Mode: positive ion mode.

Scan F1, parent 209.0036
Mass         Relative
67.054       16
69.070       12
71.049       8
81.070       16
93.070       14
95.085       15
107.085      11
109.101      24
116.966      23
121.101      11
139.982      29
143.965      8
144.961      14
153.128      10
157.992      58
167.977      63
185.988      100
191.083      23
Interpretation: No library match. No confident formula. Eluted at 232 s.

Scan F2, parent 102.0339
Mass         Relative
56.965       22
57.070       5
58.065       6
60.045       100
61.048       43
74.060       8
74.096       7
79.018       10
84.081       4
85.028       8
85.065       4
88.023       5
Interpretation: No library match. No confident formula. Eluted at 460 s.

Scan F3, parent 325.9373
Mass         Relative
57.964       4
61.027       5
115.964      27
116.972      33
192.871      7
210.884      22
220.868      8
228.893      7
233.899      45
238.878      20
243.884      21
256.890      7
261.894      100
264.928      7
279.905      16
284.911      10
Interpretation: Reads as inorganic or metal-containing ion. Eluted at 480 s.

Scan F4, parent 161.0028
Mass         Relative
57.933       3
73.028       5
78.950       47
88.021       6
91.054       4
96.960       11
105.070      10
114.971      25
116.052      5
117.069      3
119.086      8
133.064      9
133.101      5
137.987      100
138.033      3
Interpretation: Reads as inorganic or metal-containing ion. Eluted at 194 s.

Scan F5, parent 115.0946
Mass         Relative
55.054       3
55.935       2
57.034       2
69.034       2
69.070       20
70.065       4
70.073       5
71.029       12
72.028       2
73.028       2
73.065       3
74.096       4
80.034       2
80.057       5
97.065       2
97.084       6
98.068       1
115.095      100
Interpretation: Tentatively Caprolactam, OC1=NCCCCC1 (C6H11NO, [M+H]+). The selected precursor is its M+1 isotope peak. Eluted at 353 s.

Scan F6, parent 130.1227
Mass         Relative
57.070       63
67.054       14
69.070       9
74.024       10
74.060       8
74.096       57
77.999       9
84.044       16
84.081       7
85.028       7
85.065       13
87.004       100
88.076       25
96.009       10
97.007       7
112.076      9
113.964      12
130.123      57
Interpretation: Ion C7H16NO+, likely [M+H]+ of C7H15NO; structure open. Eluted at 191 s.
Peak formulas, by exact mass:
- 57.070 C4H9+ loss of C3H7NO
- 67.054 C5H7+ loss of C2H9NO
- 69.070 C5H9+ loss of C2H7NO
- 74.060 C3H8NO+ loss of C4H8
- 74.096 C4H12N+ loss of C3H4O
- 84.081 C5H10N+ loss of C2H6O
- 85.065 C5H9O+ loss of C2H7N
- 88.076 C4H10NO+ loss of C3H6
- 130.123 C7H16NO+ precursor
Structure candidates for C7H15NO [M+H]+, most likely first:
- Heptanamide, CCCCCCC(N)=O (0.15)
- N-(2-methylpropyl)propanamide, CCC(=O)NCC(C)C (0.03)
- something else (0.82)

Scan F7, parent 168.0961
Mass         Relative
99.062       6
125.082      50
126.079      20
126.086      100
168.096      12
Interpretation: Ion formula C7H11N4O+; adduct and structure open. The selected precursor is its M+1 isotope peak. Eluted at 596 s.

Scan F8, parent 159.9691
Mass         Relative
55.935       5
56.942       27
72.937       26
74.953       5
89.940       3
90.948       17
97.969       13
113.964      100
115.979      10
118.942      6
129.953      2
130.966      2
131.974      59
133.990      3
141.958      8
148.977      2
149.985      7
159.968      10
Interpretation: Reads as inorganic or metal-containing ion. Eluted at 73 s.

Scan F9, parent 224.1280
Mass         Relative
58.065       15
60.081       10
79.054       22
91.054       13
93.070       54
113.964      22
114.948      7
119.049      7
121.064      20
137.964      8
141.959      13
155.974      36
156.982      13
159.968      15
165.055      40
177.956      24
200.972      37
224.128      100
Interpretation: Ion formula C12H18NO3+; adduct and structure open. Eluted at 331 s.

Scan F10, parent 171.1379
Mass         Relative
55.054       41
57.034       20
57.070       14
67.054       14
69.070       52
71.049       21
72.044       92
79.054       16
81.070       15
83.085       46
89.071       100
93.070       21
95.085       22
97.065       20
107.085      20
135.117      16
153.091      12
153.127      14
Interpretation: Ion C10H19O2+, likely [M+H]+ of C10H18O2; structure open. Eluted at 66 s.
Peak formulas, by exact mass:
- 55.054 C4H7+
- 57.034 C3H5O+
- 57.070 C4H9+
- 67.054 C5H7+
- 69.070 C5H9+
- 71.049 C4H7O+
- 79.054 C6H7+ loss of C4H12O2
- 81.070 C6H9+ loss of C4H10O2
- 83.085 C6H11+ loss of C4H8O2
- 93.070 C7H9+ loss of C3H10O2
- 95.085 C7H11+ loss of C3H8O2
- 97.065 C6H9O+ loss of C4H10O
- 107.085 C8H11+ loss of C2H8O2
- 135.117 C10H15+ loss of 2 H2O
- 153.127 C10H17O+ loss of H2O

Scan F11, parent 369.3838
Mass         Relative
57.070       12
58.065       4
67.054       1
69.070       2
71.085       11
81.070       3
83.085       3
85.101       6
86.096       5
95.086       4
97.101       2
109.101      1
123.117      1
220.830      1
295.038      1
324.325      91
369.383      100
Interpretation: Likely Stearamidopropyl dimethylamine, CCCCCCCCCCCCCCCCCC(=O)NCCCN(C)C or a close isomer (C23H48N2O, [M+H]+). Class: Fatty Acyls. Eluted at 452 s.
Peak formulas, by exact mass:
- 57.070 C4H9+
- 58.065 C3H8N+
- 71.085 C5H11+
- 85.101 C6H13+
- 86.096 C5H12N+
- 95.086 C7H11+
- 324.325 C21H42NO+ loss of C2H7N
- 369.383 C23H49N2O+ precursor
Structure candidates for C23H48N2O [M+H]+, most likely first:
- Stearamidopropyl dimethylamine, CCCCCCCCCCCCCCCCCC(=O)NCCCN(C)C (0.72)
- N-[3-(dimethylamino)propyl]-16-methylheptadecanamide, CC(C)CCCCCCCCCCCCCCC(=O)NCCCN(C)C (0.10)
- something else (0.18)

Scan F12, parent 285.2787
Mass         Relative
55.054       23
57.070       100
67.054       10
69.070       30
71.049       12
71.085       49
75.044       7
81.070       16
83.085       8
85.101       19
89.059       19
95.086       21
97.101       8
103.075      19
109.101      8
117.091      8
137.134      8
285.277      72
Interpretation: Tentatively stearic acid, CCCCCCCCCCCCCCCCCC(=O)O or a related isomer (C18H36O2, [M+H]+). Eluted at 100 s.
Peak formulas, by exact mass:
- 55.054 C4H7+
- 57.070 C4H9+
- 67.054 C5H7+
- 69.070 C5H9+
- 71.049 C4H7O+
- 71.085 C5H11+
- 75.044 C3H7O2+
- 81.070 C6H9+
- 83.085 C6H11+
- 85.101 C6H13+
- 95.086 C7H11+
- 97.101 C7H13+
- 103.075 C5H11O2+
- 109.101 C8H13+
- 117.091 C6H13O2+
- 285.277 C18H37O2+ precursor
Structure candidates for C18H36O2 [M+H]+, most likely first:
- stearic acid, CCCCCCCCCCCCCCCCCC(=O)O (0.51)
- ethyl hexadecanoate, CCCCCCCCCCCCCCCC(=O)OCC (0.06)
- something else (0.43)

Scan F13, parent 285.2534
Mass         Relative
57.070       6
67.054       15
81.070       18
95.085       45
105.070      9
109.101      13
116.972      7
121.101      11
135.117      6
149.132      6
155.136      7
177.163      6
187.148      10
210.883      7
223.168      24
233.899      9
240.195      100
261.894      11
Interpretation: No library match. Tentative formulas, best first: C16H33N2O2+ 0.51. Top candidate: [M+H]+ of C16H32N2O2. Assuming C16H33N2O2+: fragments: 240.195 C14H26NO2+, 177.163 C13H21+, 149.132 C11H17+, 135.117 C10H15+, 121.101 C9H13+, 109.101 C8H13+, 105.070 C8H9+, 95.085 C7H11+, 81.070 C6H9+, 67.054 C5H7+, 57.070 C4H9+. Precursor loses C2H7N to 240.195. Eluted at 358 s.

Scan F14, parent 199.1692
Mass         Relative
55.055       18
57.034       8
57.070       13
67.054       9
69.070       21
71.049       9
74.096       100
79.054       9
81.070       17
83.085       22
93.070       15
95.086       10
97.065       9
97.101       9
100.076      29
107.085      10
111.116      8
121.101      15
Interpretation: Ion C12H23O2+, likely [M+H]+ of C12H22O2; structure open. Eluted at 181 s.
Peak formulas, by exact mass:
- 55.055 C4H7+
- 57.034 C3H5O+
- 57.070 C4H9+
- 67.054 C5H7+
- 69.070 C5H9+
- 71.049 C4H7O+
- 79.054 C6H7+
- 81.070 C6H9+
- 83.085 C6H11+
- 93.070 C7H9+
- 95.086 C7H11+
- 97.065 C6H9O+
- 97.101 C7H13+
- 107.085 C8H11+ loss of C4H12O2
- 111.116 C8H15+ loss of C4H8O2
- 121.101 C9H13+ loss of C3H10O2

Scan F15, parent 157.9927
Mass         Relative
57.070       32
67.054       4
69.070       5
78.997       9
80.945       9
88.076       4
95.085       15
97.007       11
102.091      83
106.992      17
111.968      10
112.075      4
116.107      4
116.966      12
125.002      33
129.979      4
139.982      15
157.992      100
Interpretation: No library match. No confident formula. Precursor loses H2O to 139.982. Eluted at 70 s.

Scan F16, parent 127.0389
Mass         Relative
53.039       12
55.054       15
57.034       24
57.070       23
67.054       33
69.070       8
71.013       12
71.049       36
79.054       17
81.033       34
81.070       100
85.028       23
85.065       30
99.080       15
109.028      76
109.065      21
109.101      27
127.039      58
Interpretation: Ion formula C6H7O3+; adduct and structure open. Eluted at 72 s.
Peak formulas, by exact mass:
- 53.039 C4H5+ loss of C2H2O3
- 55.054 C4H7+ loss of C2O3
- 57.034 C3H5O+ loss of C3H2O2
- 71.013 C3H3O2+ loss of C3H4O
- 71.049 C4H7O+ loss of C2O2
- 81.033 C5H5O+ loss of CH2O2
- 85.028 C4H5O2+ loss of C2H2O
- 109.028 C6H5O2+ loss of H2O
- 127.039 C6H7O3+ precursor

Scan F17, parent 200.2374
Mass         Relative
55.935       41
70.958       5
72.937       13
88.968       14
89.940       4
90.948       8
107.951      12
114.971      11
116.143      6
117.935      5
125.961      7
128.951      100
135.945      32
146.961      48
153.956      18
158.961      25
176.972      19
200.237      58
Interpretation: Best ion formula, uncertain: C13H30N+. The call may need more than this one scan. Much of the strong signal is not assigned to this ion. Eluted at 333 s.

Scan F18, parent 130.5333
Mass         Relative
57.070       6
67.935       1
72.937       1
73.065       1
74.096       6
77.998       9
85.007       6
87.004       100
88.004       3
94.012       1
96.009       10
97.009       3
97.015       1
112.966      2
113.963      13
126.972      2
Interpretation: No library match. No confident formula. Eluted at 439 s.

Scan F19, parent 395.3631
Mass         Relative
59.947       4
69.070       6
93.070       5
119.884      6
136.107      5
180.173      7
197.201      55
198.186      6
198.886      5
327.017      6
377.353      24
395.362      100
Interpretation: Best ion formula, uncertain: C24H47N2O2+. Eluted at 408 s.
Peak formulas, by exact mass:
- 69.070 C5H9+
- 93.070 C7H9+
- 197.201 C12H25N2+
- 198.186 C12H24NO+
- 377.353 C24H45N2O+ loss of H2O
- 395.362 C24H47N2O2+ precursor
Structure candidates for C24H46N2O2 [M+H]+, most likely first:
- 1,14-diazacyclohexacosane-2,15-dione, O=C1CCCCCCCCCCCNC(=O)CCCCCCCCCCCN1 (0.35)
- something else (0.65)

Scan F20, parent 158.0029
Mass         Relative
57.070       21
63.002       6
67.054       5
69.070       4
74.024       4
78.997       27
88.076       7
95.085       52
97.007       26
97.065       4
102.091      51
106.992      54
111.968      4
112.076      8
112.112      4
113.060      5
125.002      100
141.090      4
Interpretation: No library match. No confident formula. Eluted at 194 s.

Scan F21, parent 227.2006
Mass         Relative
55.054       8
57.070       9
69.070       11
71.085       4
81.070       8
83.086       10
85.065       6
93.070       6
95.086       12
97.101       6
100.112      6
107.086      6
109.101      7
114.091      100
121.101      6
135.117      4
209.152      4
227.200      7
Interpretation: Ion C14H27O2+, likely [M+H]+ of C14H26O2; structure open. Much of the strong signal is not assigned to this ion. Eluted at 204 s.

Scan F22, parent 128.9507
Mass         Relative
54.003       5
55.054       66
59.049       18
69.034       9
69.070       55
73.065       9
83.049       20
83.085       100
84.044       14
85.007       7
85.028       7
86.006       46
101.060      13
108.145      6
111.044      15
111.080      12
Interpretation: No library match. No confident formula. Eluted at 274 s.

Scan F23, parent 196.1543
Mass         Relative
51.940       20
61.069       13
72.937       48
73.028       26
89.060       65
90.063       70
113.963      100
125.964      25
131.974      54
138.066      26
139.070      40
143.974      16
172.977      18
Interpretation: Best ion formula, uncertain: C8H22NO4+. The call may need more than this one scan. Much of the strong signal is not assigned to this ion. Eluted at 234 s.

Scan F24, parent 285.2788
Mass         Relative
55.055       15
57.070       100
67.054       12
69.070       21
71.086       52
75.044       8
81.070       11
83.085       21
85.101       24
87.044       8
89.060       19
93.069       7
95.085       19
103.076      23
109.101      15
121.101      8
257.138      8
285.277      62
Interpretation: Tentatively stearic acid, CCCCCCCCCCCCCCCCCC(=O)O or a related isomer (C18H36O2, [M+H]+). Class: Fatty Acyls. Eluted at 79 s.
Peak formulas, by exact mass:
- 55.055 C4H7+
- 57.070 C4H9+
- 67.054 C5H7+
- 69.070 C5H9+
- 71.086 C5H11+
- 75.044 C3H7O2+
- 81.070 C6H9+
- 83.085 C6H11+
- 85.101 C6H13+
- 87.044 C4H7O2+
- 93.069 C7H9+
- 95.085 C7H11+
- 103.076 C5H11O2+
- 109.101 C8H13+
- 121.101 C9H13+
- 285.277 C18H37O2+ precursor
Structure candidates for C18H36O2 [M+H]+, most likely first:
- stearic acid, CCCCCCCCCCCCCCCCCC(=O)O (0.51)
- ethyl hexadecanoate, CCCCCCCCCCCCCCCC(=O)OCC (0.06)
- something else (0.43)

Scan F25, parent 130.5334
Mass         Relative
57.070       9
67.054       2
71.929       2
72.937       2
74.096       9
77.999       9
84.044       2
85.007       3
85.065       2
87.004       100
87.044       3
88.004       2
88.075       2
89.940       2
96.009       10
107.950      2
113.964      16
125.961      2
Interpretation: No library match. No confident formula. Eluted at 323 s.

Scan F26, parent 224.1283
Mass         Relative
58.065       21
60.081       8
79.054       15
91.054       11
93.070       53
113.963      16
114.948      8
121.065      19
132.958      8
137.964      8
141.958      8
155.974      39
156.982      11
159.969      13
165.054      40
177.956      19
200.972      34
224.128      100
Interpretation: Ion formula C12H18NO3+; adduct and structure open. Eluted at 304 s.

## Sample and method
Acquired on: Q Exactive
Study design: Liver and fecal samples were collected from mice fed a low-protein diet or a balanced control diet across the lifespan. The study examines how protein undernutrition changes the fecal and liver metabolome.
Sample metadata: run type: blank
Title: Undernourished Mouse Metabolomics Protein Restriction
